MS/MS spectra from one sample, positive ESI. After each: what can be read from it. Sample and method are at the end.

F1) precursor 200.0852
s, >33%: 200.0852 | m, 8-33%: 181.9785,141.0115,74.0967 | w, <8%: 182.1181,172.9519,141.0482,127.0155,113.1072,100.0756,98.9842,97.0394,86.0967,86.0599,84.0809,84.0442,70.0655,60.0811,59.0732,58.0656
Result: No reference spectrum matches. No confident formula. Losses from the precursor: C3H9N to 141.0115. Eluted at 0.3 min.

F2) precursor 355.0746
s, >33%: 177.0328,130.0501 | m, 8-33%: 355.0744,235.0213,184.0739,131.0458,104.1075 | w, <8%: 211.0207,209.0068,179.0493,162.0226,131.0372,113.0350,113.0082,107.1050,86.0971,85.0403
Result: Likely Cys-Gly disulfide, NC(CSSCC(N)C(=O)NCC(=O)O)C(=O)NCC(=O)O or a close isomer (C10H18N4O6S2, [M+H]+). Class: Carboxylic acids and derivatives. Confidence 0.72. Eluted at 0.3 min.
Peaks: 85.0403 C3H5N2O+ | 86.0971 C5H12N+ | 104.1075 C5H14NO+ | 113.0082 CH5O6+ | 130.0501 C5H8NO3+ | 131.0458 C4H7N2O3+ | 162.0226 C5H8NO3S+ | 177.0328 C5H9N2O3S+ | 179.0493 C5H11N2O3S+ | 211.0207 C5H11N2O3S2+ | 235.0213 C7H11N2O3S2+ | 355.0744 C10H19N4O6S2+ (precursor)
Chance of each structure for C10H18N4O6S2 [M+H]+: Cys-Gly disulfide, NC(CSSCC(N)C(=O)NCC(=O)O)C(=O)NCC(=O)O 0.72 | none of these 0.28

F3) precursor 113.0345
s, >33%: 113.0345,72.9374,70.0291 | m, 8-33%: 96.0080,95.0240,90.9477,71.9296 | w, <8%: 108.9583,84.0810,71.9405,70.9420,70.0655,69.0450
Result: Likely Uracil, O=c1cc[nH]c(=O)[nH]1 (C4H4N2O2, [M+H]+). Eluted at 0.3 min.

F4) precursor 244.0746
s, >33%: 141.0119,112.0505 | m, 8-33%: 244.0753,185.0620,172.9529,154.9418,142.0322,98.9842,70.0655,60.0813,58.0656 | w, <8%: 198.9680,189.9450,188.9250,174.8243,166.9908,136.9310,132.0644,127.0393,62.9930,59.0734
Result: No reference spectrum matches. No confident formula. Eluted at 0.4 min.

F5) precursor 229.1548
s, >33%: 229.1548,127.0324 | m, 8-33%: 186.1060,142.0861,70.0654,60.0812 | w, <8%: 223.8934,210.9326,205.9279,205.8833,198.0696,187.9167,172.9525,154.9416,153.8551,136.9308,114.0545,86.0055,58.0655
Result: Composition C11H21N2O3+; not identified further. A better scan would help confirm this. Eluted at 0.4 min.

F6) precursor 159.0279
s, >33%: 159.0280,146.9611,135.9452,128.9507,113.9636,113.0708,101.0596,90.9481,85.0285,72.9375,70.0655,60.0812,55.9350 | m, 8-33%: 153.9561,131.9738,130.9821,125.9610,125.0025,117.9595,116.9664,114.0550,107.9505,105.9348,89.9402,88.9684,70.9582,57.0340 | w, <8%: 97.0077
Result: Likely inorganic or metal-containing ion. Confidence 0.80. Eluted at 0.4 min.

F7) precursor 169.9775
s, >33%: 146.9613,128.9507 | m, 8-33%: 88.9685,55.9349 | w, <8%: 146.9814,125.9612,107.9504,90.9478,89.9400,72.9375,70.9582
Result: Likely inorganic or metal-containing ion. Confidence 0.80. Eluted at 0.4 min.

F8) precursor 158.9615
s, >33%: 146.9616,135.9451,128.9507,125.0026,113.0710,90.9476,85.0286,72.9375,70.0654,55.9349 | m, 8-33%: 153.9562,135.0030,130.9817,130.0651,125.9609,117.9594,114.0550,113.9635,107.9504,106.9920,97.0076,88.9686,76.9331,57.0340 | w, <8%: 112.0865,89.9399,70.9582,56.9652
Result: Likely inorganic or metal-containing ion. Confidence 0.80. Eluted at 0.4 min.

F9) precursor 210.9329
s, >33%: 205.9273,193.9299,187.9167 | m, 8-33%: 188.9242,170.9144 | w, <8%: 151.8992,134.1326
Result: Likely inorganic or metal-containing ion. Confidence 0.80. Eluted at 0.4 min.

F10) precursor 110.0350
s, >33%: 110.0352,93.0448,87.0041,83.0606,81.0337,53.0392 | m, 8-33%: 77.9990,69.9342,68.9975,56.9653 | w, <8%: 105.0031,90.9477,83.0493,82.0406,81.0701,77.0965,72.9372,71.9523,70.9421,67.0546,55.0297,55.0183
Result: Best ion formula, uncertain: C4H4N3O+. This spectrum alone may not be enough to confirm it. Some main peaks are unassigned, so the spectrum may be mixed. Eluted at 0.4 min.

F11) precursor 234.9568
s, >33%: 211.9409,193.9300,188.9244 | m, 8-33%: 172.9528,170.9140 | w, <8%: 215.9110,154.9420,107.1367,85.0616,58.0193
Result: Likely inorganic or metal-containing ion. Confidence 0.80. Eluted at 0.4 min.

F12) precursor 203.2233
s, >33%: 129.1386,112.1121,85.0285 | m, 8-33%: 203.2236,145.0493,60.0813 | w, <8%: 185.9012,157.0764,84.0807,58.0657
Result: C10H26N4, seen as [M+H]+; assigned to Spermine, NCCCNCCCCNCCCN. Some main peaks are unassigned, so the spectrum may be mixed. Eluted at 0.4 min.

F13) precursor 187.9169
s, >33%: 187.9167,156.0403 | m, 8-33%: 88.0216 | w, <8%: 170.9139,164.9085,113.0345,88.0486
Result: Likely inorganic or metal-containing ion. A better scan would help confirm this. Confidence 0.78. Eluted at 0.4 min.

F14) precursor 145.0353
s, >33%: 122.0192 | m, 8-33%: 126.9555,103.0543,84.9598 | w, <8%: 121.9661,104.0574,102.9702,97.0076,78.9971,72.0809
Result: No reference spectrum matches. No confident formula. Eluted at 0.5 min.

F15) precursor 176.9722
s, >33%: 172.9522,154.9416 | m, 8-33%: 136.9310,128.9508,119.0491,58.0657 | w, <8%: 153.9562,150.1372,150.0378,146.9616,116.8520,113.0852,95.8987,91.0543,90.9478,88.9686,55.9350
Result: Likely inorganic or metal-containing ion. Confidence 0.80. Eluted at 0.5 min.

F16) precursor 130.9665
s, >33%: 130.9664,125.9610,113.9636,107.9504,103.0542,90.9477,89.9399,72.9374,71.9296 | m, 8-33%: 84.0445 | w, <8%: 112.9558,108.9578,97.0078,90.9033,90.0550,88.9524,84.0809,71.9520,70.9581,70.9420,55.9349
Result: Probably not a sample metabolite as such: iron adduct ion, FeC2H5NO2+. Confidence 0.97. Eluted at 0.5 min.

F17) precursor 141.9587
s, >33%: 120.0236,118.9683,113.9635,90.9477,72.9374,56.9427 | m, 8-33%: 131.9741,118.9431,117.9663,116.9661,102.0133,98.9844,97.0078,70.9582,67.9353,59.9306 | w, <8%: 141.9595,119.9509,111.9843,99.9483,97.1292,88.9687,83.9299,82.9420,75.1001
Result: Likely inorganic or metal-containing ion. Confidence 0.80. Eluted at 0.5 min.

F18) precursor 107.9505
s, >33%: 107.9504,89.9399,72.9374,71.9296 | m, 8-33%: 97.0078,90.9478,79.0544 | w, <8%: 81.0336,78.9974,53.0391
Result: Likely inorganic or metal-containing ion. Confidence 0.80. Eluted at 0.6 min.

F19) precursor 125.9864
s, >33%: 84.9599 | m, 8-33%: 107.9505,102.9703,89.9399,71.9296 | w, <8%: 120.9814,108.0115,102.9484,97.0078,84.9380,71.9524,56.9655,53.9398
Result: Likely inorganic or metal-containing ion. Confidence 0.80. Eluted at 0.6 min.

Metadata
Organism or sample type: Mus musculus
Mass spectrometer: Q Exactive
This injection: sex: female; method: C18 reverse phase, positive ESI, Q Exactive; material: uterus; extract: methanol-water (1:1)
Title: ABX 3D Mouse Plates 17-21
Keywords: Antibiotics, mouse models
